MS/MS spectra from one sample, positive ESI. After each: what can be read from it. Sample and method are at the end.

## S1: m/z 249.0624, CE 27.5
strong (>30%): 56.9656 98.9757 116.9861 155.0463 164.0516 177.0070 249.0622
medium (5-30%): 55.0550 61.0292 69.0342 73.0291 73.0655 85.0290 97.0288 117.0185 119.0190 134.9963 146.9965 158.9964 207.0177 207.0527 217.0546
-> Probably not a sample metabolite as such: calcium adduct ion, CaC6H18O6Na+.

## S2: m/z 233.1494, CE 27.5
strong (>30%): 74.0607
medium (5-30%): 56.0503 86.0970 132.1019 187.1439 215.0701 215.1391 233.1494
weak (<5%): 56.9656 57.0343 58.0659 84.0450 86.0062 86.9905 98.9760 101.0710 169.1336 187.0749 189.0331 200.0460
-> Ion C10H21N2O4+, likely [M+H]+ of C10H20N2O4; structure open. Likely class: Carboxylic acids and derivatives.
Possible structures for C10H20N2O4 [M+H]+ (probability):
  Threonylleucine, CC(C)CC(NC(=O)C(N)C(C)O)C(=O)O (30%)
  Thr-Ile, CCC(C)C(NC(=O)C(N)C(C)O)C(=O)O (10%)
  none of these (60%)
Annotated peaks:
  56.0503 = C3H6N+
  74.0607 = C3H8NO+
  84.0450 = C4H6NO+
  86.0970 = C5H12N+
  132.1019 = C6H14NO2+
  187.1439 = C9H19N2O2+
  215.1391 = C10H19N2O3+
  233.1494 = C10H21N2O4+ precursor

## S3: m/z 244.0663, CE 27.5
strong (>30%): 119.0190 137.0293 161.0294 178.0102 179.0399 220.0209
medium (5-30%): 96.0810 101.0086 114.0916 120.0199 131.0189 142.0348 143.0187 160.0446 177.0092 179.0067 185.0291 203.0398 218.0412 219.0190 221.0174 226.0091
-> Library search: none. No confident formula.

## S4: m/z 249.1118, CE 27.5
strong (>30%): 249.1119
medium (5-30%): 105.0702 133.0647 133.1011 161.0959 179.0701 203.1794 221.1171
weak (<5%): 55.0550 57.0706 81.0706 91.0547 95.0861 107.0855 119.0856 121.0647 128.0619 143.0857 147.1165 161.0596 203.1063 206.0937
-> Ion C14H17O4+, likely [M+H]+ of C14H16O4; structure open.
Annotated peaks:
  55.0550 = C4H7+
  57.0706 = C4H9+
  81.0706 = C6H9+
  91.0547 = C7H7+
  95.0861 = C7H11+
  105.0702 = C8H9+
  107.0855 = C8H11+
  119.0856 = C9H11+
  121.0647 = C8H9O+
  128.0619 = C10H8+•
  133.0647 = C9H9O+
  133.1011 = C10H13+
  143.0857 = C11H11+
  147.1165 = C11H15+
  161.0596 = C10H9O2+
  161.0959 = C11H13O+
  179.0701 = C10H11O3+
  203.1063 = C13H15O2+
  206.0937 = C12H14O3+•
  221.1171 = C13H17O3+
  249.1119 = C14H17O4+ precursor

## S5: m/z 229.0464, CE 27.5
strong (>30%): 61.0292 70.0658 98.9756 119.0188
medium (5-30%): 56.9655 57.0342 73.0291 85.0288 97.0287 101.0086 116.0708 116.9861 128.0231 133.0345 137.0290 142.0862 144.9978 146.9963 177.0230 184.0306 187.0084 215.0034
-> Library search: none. No confident formula. Fragments with one fitting formula: 97.0287 C5H5O2+, 85.0288 C4H5O2+.

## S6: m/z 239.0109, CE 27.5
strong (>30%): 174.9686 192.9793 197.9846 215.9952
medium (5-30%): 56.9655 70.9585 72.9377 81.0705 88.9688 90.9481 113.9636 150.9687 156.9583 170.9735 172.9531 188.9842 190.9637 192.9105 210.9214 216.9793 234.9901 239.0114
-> Reads as inorganic or metal-containing ion.

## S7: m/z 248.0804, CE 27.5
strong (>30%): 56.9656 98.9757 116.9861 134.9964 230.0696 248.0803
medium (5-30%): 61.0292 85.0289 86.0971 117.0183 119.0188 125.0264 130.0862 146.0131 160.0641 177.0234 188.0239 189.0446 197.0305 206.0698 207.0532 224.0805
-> Probably not a sample metabolite as such: calcium adduct ion, CaC8H18NO5+.

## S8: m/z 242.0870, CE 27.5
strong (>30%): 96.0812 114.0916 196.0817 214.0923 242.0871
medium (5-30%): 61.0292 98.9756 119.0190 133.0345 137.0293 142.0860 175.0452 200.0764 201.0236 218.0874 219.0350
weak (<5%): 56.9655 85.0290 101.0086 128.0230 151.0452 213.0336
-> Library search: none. Candidate ion formulas, none certain: C7H16NO8+, score 0.78. Assuming C7H16NO8+: assigned ions: 214.0923 C6H16NO7+, 200.0764 C5H14NO7+, 196.0817 C6H14NO6+, 85.0290 C4H5O2+, 61.0292 C2H5O2+. Neutral losses: CO to 214.0923, C2H2O to 200.0764, CH2O2 to 196.0817.

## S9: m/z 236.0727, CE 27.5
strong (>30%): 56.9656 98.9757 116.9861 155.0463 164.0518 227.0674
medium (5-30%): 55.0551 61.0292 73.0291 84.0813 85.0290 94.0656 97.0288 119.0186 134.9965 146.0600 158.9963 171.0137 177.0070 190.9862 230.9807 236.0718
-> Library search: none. No confident formula. Fragments with one fitting formula: 97.0288 C5H5O2+, 94.0656 C6H8N+, 85.0290 C4H5O2+, 84.0813 C5H10N+. Possible markers: 84.0813 (lysine or pipecolate immonium).

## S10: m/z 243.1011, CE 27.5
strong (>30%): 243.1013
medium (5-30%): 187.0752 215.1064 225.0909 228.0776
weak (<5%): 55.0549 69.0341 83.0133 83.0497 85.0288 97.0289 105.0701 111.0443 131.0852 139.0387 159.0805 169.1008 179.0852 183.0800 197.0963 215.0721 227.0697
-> Ion C15H15O3+, likely [M+H]+ of C15H14O3; structure open.
Annotated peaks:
  55.0549 = C4H7+
  69.0341 = C4H5O+
  83.0133 = C4H3O2+
  83.0497 = C5H7O+
  85.0288 = C4H5O2+
  97.0289 = C5H5O2+
  105.0701 = C8H9+
  111.0443 = C6H7O2+
  131.0852 = C10H11+
  139.0387 = C7H7O3+
  159.0805 = C11H11O+
  169.1008 = C13H13+
  179.0852 = C14H11+
  183.0800 = C13H11O+
  187.0752 = C12H11O2+
  197.0963 = C14H13O+
  215.1064 = C14H15O2+
  225.0909 = C15H13O2+
  227.0697 = C14H11O3+
  228.0776 = C14H12O3+•
  243.1013 = C15H15O3+ precursor

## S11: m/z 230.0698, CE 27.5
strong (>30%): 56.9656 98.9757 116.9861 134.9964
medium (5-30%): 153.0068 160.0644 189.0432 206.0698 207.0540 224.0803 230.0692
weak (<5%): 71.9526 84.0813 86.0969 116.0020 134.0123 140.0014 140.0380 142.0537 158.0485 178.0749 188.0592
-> Probably not a sample metabolite as such: calcium adduct ion, CaC8H16NO4+.

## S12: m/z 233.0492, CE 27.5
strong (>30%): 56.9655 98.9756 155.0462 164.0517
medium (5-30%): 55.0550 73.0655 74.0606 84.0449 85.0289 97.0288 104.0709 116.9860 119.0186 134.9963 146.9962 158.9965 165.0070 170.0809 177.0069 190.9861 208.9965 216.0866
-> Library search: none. No confident formula. Fragments with one fitting formula: 97.0288 C5H5O2+, 85.0289 C4H5O2+.

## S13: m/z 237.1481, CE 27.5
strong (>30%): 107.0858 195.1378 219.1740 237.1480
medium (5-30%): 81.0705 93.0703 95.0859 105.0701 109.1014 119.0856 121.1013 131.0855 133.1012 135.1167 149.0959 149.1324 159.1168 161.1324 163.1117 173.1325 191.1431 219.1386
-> The ion is C14H21O3+.
Annotated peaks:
  81.0705 = C6H9+
  93.0703 = C7H9+
  95.0859 = C7H11+
  105.0701 = C8H9+
  107.0858 = C8H11+
  109.1014 = C8H13+
  119.0856 = C9H11+
  121.1013 = C9H13+
  131.0855 = C10H11+
  133.1012 = C10H13+
  135.1167 = C10H15+
  149.0959 = C10H13O+
  149.1324 = C11H17+
  159.1168 = C12H15+
  161.1324 = C12H17+
  163.1117 = C11H15O+
  173.1325 = C13H17+
  191.1431 = C13H19O+
  195.1378 = C12H19O2+
  219.1386 = C14H19O2+
  237.1480 = C14H21O3+ precursor

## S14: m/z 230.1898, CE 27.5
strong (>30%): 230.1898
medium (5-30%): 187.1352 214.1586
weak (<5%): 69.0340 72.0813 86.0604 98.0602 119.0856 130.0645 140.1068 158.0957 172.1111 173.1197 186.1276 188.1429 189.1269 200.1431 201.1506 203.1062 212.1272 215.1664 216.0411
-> Ion C16H24N+, likely [M+H]+ of C16H23N; structure open.
Annotated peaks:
  72.0813 = C4H10N+
  119.0856 = C9H11+
  130.0645 = C9H8N+
  158.0957 = C11H12N+
  173.1197 = C12H15N+•
  186.1276 = C13H16N+
  187.1352 = C13H17N+•
  188.1429 = C13H18N+
  200.1431 = C14H18N+
  214.1586 = C15H20N+
  215.1664 = C15H21N+•
  230.1898 = C16H24N+ precursor

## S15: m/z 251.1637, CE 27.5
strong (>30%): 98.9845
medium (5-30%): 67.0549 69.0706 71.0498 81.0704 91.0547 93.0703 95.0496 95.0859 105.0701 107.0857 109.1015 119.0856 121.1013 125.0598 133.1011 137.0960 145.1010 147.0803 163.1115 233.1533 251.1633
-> The ion is C15H23O3+.
Annotated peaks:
  67.0549 = C5H7+
  69.0706 = C5H9+
  71.0498 = C4H7O+
  81.0704 = C6H9+
  91.0547 = C7H7+
  93.0703 = C7H9+
  95.0496 = C6H7O+
  95.0859 = C7H11+
  105.0701 = C8H9+
  107.0857 = C8H11+
  109.1015 = C8H13+
  119.0856 = C9H11+
  121.1013 = C9H13+
  125.0598 = C7H9O2+
  133.1011 = C10H13+
  137.0960 = C9H13O+
  145.1010 = C11H13+
  147.0803 = C10H11O+
  163.1115 = C11H15O+
  233.1533 = C15H21O2+
  251.1633 = C15H23O3+ precursor

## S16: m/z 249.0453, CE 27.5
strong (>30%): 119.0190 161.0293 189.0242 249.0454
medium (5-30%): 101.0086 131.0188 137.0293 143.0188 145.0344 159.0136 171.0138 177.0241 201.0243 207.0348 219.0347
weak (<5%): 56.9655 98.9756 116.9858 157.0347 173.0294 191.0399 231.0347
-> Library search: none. No confident formula. Neutral losses: C2H2O to 207.0348, C2H4O2 to 189.0242.

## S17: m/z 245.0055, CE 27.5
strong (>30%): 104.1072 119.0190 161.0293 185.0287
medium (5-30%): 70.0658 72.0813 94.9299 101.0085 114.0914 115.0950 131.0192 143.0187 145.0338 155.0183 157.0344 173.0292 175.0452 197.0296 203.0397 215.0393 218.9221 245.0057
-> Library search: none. No confident formula.

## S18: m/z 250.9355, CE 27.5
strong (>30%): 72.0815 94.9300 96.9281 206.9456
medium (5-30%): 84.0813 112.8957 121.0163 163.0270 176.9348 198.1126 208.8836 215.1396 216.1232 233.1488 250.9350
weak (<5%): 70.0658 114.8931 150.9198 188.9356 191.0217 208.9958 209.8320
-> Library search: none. No confident formula. Neutral losses: CO2 to 206.9456.

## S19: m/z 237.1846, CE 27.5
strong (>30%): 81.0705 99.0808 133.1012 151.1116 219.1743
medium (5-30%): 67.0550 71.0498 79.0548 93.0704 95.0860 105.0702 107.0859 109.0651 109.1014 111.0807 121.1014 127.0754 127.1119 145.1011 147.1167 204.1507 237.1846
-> [M+H]+ of C15H24O2; best candidate, uncertain: CC(C)=CCCC(C)C12C=CC(C)(CC1)OO2.
Possible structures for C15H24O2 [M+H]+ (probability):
  CC(C)=CCCC(C)C12C=CC(C)(CC1)OO2 (52%)
  none of these (48%)
Annotated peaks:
  67.0550 = C5H7+
  71.0498 = C4H7O+
  79.0548 = C6H7+
  81.0705 = C6H9+
  93.0704 = C7H9+
  95.0860 = C7H11+
  99.0808 = C6H11O+
  105.0702 = C8H9+
  107.0859 = C8H11+
  109.0651 = C7H9O+
  109.1014 = C8H13+
  111.0807 = C7H11O+
  121.1014 = C9H13+
  127.0754 = C7H11O2+
  127.1119 = C8H15O+
  133.1012 = C10H13+
  147.1167 = C11H15+
  151.1116 = C10H15O+
  204.1507 = C14H20O+•
  219.1743 = C15H23O+
  237.1846 = C15H25O2+ precursor

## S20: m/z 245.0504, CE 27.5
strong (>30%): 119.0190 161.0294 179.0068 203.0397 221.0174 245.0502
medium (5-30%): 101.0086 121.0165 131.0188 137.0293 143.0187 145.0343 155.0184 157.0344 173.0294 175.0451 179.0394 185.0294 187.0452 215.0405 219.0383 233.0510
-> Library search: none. No confident formula. Neutral losses: C2H2O to 203.0397, C2H4O2 to 185.0294.

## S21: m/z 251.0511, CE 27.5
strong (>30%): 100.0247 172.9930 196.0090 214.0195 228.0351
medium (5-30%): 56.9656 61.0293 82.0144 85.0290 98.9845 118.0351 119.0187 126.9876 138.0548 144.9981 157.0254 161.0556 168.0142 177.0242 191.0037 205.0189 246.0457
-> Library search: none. No confident formula.

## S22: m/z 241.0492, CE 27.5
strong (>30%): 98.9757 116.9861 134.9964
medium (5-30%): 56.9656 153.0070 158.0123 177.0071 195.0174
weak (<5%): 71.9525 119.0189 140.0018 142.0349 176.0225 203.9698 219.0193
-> Probably not a sample metabolite as such: calcium adduct ion, CaC8H13N2O4+.

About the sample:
Study organism: Ziziphus jujuba
Acquired on: Q Exactive
Dataset: Reference metabolome of Ziziphus jujuba, several tissues, redundant spectra removed
